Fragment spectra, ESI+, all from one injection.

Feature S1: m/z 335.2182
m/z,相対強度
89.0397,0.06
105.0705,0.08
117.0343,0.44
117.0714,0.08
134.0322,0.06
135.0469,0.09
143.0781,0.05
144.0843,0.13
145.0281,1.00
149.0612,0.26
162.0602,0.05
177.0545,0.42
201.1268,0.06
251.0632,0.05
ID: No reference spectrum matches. Formula: undetermined. Small ions: 105.0705 C8H9+, 89.0397 C7H5+. Observed at 303 s.

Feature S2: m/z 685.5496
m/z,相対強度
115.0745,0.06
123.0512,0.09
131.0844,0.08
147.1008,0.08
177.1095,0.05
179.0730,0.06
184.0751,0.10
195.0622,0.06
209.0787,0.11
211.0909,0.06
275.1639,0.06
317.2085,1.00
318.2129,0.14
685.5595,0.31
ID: Best ion formula, uncertain: C45H74NaO3+. This scan alone may not settle the call. (p = 0.72). Observed at 568 s.
Annotated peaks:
  685.5595: precursor
  317.2085: C18H30NaO3+
  147.1008: C7H15O3+
  115.0745: C6H11O2+

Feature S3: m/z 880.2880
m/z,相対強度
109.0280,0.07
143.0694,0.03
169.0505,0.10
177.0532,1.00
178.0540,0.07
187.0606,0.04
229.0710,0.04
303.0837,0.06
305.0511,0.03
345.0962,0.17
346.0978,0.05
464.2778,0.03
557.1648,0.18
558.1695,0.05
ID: Ion formula C40H50NO21+; adduct and structure open. Observed at 319 s.

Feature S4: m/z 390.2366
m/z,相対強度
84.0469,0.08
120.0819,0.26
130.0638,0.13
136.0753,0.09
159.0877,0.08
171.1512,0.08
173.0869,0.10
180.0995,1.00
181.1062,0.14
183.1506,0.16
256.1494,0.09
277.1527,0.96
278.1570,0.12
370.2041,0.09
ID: Best ion formula, uncertain: C21H32N3O4+. This scan alone may not settle the call. Observed at 246 s.

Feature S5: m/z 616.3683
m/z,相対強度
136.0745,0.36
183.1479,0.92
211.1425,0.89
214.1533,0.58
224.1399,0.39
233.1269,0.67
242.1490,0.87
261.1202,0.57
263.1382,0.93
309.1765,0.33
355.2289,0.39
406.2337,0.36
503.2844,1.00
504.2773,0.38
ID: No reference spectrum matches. Formula: undetermined. Observed at 256 s.

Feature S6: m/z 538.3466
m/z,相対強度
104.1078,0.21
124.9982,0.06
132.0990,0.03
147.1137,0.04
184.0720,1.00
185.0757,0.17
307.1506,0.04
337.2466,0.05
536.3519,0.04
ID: Ion formula C26H53NO8P+; adduct and structure open. This scan alone may not settle the call. Observed at 339 s.

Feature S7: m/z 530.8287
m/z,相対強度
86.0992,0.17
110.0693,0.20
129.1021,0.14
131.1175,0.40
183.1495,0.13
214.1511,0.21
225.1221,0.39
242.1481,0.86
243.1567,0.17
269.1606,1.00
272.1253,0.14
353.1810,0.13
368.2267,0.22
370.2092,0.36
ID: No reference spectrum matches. Formula: undetermined. Observed at 247 s.

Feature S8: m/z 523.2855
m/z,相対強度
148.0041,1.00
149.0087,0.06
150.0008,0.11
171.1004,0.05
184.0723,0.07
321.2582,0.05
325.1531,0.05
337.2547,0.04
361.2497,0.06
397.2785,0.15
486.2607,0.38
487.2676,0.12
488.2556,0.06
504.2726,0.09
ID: Best ion formula, uncertain: C26H45NNaO6S+. What was isolated is the M+1 isotope of that ion. (p = 0.76). Observed at 318 s.

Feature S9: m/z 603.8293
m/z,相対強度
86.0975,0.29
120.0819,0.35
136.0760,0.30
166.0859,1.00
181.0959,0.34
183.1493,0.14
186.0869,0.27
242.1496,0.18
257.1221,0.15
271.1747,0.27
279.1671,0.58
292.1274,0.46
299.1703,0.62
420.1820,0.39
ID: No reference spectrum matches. Formula: undetermined. Small ions: 120.0819 C8H10N+, 86.0975 C5H12N+. Commonly read as 120.0819 (phenylalanine immonium), 86.0975 (leucine or isoleucine immonium), though other structures fit. Observed at 260 s.

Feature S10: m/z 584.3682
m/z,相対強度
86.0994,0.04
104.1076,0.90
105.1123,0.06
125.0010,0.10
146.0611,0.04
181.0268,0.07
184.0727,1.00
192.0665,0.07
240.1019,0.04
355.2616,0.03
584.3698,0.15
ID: Tentatively the lipid LPC 23:5 (C31H54NO7P, [M+H]+). (p = 0.51). Observed at 379 s.
Annotated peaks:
  584.3698: precursor
  192.0665: C10H10NO3+
  184.0727: C5H15NO4P+
  181.0268: C5H10O5P+
  146.0611: C9H8NO+
  125.0010: C2H6O4P+
  104.1076: C5H14NO+

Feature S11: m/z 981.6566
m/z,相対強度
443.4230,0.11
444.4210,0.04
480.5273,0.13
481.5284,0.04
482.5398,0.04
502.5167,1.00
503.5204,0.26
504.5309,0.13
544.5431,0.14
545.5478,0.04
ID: Best ion formula, uncertain: C48H100N2NaO12P2+. Another ion of the same compound would help confirm this. Observed at 408 s.

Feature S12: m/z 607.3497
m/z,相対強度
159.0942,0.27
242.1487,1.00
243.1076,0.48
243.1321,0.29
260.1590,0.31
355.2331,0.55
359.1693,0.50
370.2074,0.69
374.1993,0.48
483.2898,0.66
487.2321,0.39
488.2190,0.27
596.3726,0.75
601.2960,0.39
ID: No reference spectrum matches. Formula: undetermined. Observed at 263 s.

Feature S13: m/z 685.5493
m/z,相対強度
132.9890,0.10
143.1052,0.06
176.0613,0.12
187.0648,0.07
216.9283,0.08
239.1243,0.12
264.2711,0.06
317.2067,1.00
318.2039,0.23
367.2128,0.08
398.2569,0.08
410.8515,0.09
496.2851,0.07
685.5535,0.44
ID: Best ion formula, uncertain: C45H74NaO3+. This scan alone may not settle the call. Observed at 632 s.

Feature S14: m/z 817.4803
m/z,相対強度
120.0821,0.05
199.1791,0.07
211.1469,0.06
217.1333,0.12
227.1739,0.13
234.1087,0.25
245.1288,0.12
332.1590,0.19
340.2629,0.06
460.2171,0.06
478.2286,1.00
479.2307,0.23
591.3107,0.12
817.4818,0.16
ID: C40H65N8O10+; most likely C40H64N8O10 as [M+H]+. No structure assigned. (p = 0.72). Observed at 250 s.
Annotated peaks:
  817.4818: precursor
  245.1288: C14H17N2O2+
  227.1739: C8H19N8+
  217.1333: C13H17N2O+
  120.0821: C8H10N+

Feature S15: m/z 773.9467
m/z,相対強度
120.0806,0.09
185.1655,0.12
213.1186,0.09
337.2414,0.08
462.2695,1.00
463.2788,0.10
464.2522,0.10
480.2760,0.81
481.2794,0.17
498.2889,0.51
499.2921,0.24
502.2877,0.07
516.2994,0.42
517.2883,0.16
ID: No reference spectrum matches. Formula: undetermined. Small ions: 120.0806 C8H10N+. Observed at 284 s.

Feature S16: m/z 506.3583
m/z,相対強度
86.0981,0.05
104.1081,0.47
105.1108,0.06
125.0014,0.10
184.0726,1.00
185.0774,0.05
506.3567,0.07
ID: Ion formula C26H53NO6P+; adduct and structure open. Class: Glycerophospholipids. This scan alone may not settle the call. (p = 0.98). Observed at 391 s.
Annotated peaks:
  506.3567: precursor
  184.0726: C5H15NO4P+
  104.1081: C5H14NO+

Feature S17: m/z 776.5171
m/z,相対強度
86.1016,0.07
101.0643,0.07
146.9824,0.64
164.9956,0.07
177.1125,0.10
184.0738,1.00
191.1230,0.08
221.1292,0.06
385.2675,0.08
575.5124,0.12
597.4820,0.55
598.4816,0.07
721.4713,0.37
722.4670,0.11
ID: Tentatively the lipid PC 36:7 (C44H74NO8P, [M+H]+). (p = 0.56). Observed at 562 s.
Annotated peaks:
  722.4670: C44H67O6P+•
  721.4713: C40H68NO8P+•
  221.1292: C10H22O3P+
  184.0738: C5H15NO4P+
  164.9956: C4H6O5P+

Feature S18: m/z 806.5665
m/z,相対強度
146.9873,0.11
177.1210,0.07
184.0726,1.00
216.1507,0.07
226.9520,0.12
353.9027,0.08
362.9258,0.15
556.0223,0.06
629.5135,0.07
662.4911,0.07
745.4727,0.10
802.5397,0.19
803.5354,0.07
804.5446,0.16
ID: Probably PC 38:6, C46H80NO8P, as [M+H]+. (p = 0.76). Observed at 648 s.
Annotated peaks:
  662.4911: C39H69NO5P+
  629.5135: C40H69O5+
  184.0726: C5H15NO4P+

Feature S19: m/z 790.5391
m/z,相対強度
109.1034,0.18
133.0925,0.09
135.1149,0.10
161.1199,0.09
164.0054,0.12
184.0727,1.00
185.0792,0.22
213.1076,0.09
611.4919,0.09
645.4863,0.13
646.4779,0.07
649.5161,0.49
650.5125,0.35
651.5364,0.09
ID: Best ion formula, uncertain: C45H77NO8P+. Observed at 581 s.

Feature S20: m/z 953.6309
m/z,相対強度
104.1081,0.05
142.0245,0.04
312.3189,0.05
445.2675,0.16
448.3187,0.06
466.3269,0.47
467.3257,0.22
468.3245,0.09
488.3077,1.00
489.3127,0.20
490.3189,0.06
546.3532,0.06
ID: Best ion formula, uncertain: C46H96N2NaO12P2+. Another ion of the same compound would help confirm this. Observed at 443 s.

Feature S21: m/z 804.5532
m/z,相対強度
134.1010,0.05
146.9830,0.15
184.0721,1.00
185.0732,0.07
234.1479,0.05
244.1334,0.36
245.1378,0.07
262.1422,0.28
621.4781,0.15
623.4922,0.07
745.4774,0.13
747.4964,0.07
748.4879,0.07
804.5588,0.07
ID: Probably PC 38:7, C46H78NO8P, as [M+H]+. (p = 0.84). Observed at 489 s.
Annotated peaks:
  804.5588: precursor
  748.4879: C42H71NO8P+ loss of C4H8
  747.4964: C43H72O8P+ loss of C3H7N
  745.4774: C43H70O8P+ loss of C3H9N
  244.1334: C15H18NO2+
  234.1479: C14H20NO2+
  184.0721: C9H12O4+•

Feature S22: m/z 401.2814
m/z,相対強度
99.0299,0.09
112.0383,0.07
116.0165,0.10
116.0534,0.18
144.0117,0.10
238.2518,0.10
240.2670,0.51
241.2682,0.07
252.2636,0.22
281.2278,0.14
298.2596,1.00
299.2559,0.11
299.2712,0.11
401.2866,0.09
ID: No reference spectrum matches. Formula: undetermined. Observed at 495 s.

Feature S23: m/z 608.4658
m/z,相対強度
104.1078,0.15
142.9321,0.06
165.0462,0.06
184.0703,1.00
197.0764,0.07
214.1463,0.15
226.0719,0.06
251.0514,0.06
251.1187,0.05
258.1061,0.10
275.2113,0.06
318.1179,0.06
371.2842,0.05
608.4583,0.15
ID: Best ion formula, uncertain: C32H67NO7P+. Observed at 477 s.

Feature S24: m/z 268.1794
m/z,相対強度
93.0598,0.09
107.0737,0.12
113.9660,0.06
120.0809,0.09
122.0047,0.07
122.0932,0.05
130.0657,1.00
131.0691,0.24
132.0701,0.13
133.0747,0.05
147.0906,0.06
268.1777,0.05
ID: Best ion formula, uncertain: C17H22N3+. (p = 0.82). Observed at 274 s.
Ranked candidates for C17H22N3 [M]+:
  Auramine, CN(C)c1ccc(C(N)=C2C=CC(=[N+](C)C)C=C2)cc1 30%
  not listed 70%
Annotated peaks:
  130.0657: C9H8N+
  120.0809: C8H10N+
  107.0737: C7H9N+•

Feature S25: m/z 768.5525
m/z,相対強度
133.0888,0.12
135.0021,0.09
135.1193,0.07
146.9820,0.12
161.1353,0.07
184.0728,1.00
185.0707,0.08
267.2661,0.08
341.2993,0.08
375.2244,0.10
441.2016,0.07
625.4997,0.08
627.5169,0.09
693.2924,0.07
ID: Best ion formula, uncertain: C43H79NO8P+. Observed at 513 s.
Annotated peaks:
  441.2016: C22H34O7P+
  184.0728: C5H15NO4P+

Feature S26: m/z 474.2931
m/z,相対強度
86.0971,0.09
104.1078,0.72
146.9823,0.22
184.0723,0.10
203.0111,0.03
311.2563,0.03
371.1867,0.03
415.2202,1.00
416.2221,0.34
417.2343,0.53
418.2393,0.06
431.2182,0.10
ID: Probably LPC O-14:1, C22H46NO6P, as [M+Na]+. (p = 0.76). Observed at 370 s.
Annotated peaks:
  415.2202: C19H37NaO6P+ loss of C3H9N
  146.9823: C2H5NaO4P+
  104.1078: C5H14NO+
  86.0971: C5H12N+

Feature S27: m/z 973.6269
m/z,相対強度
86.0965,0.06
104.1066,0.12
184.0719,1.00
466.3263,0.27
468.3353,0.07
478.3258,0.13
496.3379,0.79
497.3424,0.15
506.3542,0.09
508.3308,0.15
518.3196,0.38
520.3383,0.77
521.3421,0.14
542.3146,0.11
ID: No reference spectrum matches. Formula: undetermined. Small ions: 104.1066 C5H14NO+, 86.0965 C5H12N+. Observed at 389 s.

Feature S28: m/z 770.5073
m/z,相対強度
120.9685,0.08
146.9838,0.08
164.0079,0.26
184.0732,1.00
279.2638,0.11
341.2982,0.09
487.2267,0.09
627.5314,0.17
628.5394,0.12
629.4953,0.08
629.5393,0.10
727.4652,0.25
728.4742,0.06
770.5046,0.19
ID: Best ion formula, uncertain: C45H73NO7P+. This scan alone may not settle the call. (p = 0.77). Observed at 793 s.
Annotated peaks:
  770.5046: precursor
  629.4953: C43H65O3+
  487.2267: C27H36O6P+
  184.0732: C5H15NO4P+
  146.9838: C4H4O4P+
  120.9685: C2H2O4P+

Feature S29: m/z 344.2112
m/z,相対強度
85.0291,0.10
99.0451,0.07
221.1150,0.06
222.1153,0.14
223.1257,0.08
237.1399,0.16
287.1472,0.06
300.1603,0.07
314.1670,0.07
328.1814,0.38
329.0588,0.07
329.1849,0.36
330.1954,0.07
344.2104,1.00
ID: C23H26N3+; most likely C23H25N3 as [M+H]+. No structure assigned. Observed at 339 s.

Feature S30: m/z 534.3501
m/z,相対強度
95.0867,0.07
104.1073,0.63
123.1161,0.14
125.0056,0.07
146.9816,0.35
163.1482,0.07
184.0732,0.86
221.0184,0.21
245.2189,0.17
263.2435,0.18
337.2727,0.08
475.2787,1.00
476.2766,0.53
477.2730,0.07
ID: Ion formula C27H53NO7P+; adduct and structure open. This scan alone may not settle the call. (p = 0.97). Observed at 401 s.
Annotated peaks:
  476.2766: C23H43NO7P+ loss of C4H10
  337.2727: C21H37O3+
  184.0732: C5H15NO4P+
  163.1482: C12H19+
  123.1161: C9H15+
  104.1073: C5H14NO+
  95.0867: C7H11+

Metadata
Organism: Mus musculus
Mass spectrometer: maXis 4G
This injection: material: stomach; treatment: glycocholic acid gavage; extract: methanol-water (7:3)
Project: Bile acids gavage experiment
